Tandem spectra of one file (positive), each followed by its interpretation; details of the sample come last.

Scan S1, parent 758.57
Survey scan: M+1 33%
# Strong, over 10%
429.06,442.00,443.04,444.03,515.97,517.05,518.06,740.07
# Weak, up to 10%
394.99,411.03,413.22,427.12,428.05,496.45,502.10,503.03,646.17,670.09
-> Ion formula probably C42H81NO8P+. RT = 40.2 min Collision energy 35.

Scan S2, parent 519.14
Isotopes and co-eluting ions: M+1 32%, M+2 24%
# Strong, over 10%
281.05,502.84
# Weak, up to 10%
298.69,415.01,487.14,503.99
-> Likely siloxane background ion. A better scan would help confirm this. RT = 47.1 min Collision energy 35.

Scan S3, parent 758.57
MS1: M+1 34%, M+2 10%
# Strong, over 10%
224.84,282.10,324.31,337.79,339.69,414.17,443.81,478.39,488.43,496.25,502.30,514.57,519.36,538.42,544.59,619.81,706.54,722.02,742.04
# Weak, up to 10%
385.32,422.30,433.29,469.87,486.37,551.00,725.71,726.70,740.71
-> Assigned ions: 706.54 C38H77NO8P+, 538.42 C28H61NO6P+, 486.37 C27H53NO4P+. Ion formula probably C42H81NO8P+. RT = 47.2 min Collision energy 35.

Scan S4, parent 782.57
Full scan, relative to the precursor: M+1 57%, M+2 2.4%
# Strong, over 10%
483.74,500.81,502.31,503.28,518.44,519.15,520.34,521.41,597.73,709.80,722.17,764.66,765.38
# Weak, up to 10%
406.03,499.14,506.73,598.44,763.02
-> Assigned ions: 520.34 C26H51NO7P+, 503.28 C25H44O8P+. Ion formula probably C44H81NO8P+. RT = 49.5 min Collision energy 35.

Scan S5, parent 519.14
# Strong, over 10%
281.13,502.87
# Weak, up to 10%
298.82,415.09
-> Likely siloxane background ion. A better scan would help confirm this. RT = 47.3 min Collision energy 35.

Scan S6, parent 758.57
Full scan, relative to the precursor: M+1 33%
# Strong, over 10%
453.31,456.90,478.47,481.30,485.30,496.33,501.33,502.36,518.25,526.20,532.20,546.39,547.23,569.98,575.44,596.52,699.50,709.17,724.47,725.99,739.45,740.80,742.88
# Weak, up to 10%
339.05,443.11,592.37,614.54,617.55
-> Ion formula probably C42H81NO8P+. RT = 47.5 min Collision energy 35.

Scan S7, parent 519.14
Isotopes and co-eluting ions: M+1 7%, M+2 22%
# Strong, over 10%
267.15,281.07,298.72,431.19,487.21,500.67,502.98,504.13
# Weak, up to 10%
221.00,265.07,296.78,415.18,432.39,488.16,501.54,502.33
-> Likely siloxane background ion. A better scan would help confirm this. RT = 47.1 min Collision energy 35.

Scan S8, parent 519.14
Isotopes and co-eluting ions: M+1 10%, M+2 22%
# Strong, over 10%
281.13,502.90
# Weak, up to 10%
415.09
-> Likely siloxane background ion. A better scan would help confirm this. RT = 47.2 min Collision energy 35.

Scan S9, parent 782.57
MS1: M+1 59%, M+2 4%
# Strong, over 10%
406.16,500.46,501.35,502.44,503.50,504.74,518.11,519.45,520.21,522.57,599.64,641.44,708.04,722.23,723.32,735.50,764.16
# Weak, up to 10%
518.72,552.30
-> Tentatively the lipid PC 36:4 (C44H80NO8P, [M+H]+). RT = 49.1 min Collision energy 35.

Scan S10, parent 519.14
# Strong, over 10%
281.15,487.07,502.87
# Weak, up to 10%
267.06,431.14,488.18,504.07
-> Likely siloxane background ion. A better scan would help confirm this. RT = 47.2 min Collision energy 35.

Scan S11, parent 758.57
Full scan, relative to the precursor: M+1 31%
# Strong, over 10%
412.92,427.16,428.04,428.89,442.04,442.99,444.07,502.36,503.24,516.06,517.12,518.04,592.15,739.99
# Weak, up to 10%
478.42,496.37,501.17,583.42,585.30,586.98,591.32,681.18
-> Peaks explained: 502.36 C27H53NO5P+, 496.37 C25H55NO6P+. Ion formula probably C42H81NO8P+. RT = 40.3 min Collision energy 35.

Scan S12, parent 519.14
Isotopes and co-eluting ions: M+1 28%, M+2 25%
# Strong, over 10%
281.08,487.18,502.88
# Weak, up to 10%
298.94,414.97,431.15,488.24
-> Likely siloxane background ion. A better scan would help confirm this. RT = 47.3 min Collision energy 35.

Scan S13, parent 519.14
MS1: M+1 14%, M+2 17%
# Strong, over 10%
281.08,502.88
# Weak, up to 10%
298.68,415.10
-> Likely siloxane background ion. A better scan would help confirm this. RT = 47.2 min Collision energy 35.

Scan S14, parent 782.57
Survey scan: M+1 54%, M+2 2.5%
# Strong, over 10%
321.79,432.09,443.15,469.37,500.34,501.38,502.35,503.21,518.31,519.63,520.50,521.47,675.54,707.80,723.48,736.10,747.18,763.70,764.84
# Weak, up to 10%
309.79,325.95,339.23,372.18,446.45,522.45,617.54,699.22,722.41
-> Peaks explained: 522.45 C32H60NO4+, 521.47 C30H66O4P+. Tentatively the lipid PC 36:4 (C44H80NO8P, [M+H]+). RT = 49.8 min Collision energy 35.

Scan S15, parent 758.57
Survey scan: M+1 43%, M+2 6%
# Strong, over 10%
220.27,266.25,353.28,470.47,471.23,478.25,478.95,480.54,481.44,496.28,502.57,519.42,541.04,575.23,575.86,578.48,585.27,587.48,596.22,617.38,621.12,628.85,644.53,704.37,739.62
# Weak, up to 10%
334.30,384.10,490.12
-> Assigned ions: 587.48 C34H68O5P+, 478.25 C22H41NO8P+. Ion formula probably C42H81NO8P+. RT = 47.3 min Collision energy 35.

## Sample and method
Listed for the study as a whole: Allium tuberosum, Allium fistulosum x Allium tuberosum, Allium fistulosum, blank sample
Mass spectrometer: LTQ-FT (Thermo Fisher Scientific)
This injection: organism: Allium tuberosum; tissue: leaf; cultivar: Kinumidori
Study: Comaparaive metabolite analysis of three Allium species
